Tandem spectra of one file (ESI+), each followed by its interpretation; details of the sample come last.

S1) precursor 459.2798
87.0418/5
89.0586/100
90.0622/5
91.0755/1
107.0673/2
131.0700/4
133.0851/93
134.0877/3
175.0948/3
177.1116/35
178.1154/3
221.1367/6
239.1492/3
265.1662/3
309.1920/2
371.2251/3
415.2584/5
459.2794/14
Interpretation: Likely decaethylene glycol, OCCOCCOCCOCCOCCOCCOCCOCCOCCOCCO (C20H42O11, [M+H]+). Confidence 0.90. tR 2.4 min.
Structure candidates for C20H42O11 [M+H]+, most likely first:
- decaethylene glycol, OCCOCCOCCOCCOCCOCCOCCOCCOCCOCCO 90%
- none of these 10%
Peak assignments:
- 459.2794 precursor
- 221.1367 C10H21O5+ (*CCOCCOCCOCCOCCO)
- 177.1116 C8H17O4+ (*CCOCCOCCOCCO)
- 133.0851 C6H13O3+ (*CCOCCOCCO)
- 131.0700 C6H11O3+
- 89.0586 C4H9O2+ (*CCOCCO)

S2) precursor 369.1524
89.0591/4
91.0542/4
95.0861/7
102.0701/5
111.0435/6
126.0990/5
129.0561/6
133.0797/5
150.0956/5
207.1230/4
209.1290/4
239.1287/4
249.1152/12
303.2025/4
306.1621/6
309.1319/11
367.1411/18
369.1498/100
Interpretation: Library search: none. No confident formula. Low-mass fragments fit 111.0435 C6H7O2+, 91.0542 C7H7+, 89.0591 C4H9O2+. tR 3.1 min.

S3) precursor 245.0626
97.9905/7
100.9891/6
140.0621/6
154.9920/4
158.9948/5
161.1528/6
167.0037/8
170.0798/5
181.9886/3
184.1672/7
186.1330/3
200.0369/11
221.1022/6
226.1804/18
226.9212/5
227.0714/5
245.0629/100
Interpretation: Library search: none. No confident formula. tR 0.9 min.

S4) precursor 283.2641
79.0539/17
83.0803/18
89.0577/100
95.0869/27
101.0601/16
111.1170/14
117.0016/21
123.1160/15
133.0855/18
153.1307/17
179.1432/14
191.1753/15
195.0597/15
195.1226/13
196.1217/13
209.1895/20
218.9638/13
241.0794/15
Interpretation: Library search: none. No confident formula. Low-mass fragments fit 123.1160 C9H15+, 79.0539 C6H7+. tR 1.7 min.

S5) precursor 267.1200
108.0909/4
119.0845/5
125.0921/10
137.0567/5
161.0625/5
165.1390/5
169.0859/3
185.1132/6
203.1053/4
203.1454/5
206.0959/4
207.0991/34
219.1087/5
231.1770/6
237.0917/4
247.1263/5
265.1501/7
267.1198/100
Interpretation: Tentative composition C12H20NaO5+. This scan alone may not settle the call. tR 2.9 min.

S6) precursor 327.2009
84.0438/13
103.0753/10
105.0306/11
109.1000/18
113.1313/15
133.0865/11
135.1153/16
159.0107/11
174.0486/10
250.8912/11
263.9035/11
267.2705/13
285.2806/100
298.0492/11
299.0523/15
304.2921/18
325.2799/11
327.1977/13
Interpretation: Tentative composition C14H31O8+. Some main peaks are unassigned, so the spectrum may be mixed. tR 1.3 min.

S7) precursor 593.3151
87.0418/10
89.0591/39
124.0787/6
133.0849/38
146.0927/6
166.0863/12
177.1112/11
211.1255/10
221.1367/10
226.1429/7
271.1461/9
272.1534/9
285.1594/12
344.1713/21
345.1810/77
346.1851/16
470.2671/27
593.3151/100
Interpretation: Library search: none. No confident formula. Low-mass fragments fit 133.0849 C6H13O3+, 89.0591 C4H9O2+. tR 2.9 min.

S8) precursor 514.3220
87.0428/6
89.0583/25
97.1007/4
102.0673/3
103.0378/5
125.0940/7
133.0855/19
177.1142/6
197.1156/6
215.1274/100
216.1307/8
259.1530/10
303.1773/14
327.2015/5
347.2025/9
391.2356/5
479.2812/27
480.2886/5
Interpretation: Likely formula C23H44O11 ([M+NH4]+, ion C23H48NO11+). Confidence 0.78. tR 3.0 min.
Peak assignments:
- 479.2812 C23H43O10+
- 259.1530 C13H23O5+
- 215.1274 C11H19O4+
- 197.1156 C11H17O3+
- 133.0855 C6H13O3+
- 103.0378 C4H7O3+
- 89.0583 C4H9O2+
- 87.0428 C4H7O2+

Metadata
Sample origin: Homo sapiens
Mass spectrometer: maXis
This injection: extract: 90% ethanol-water; material: feces (swab extract)
Data set: AMG Veg 500 09222016
Tags: fecal, American Gut, plant eaters
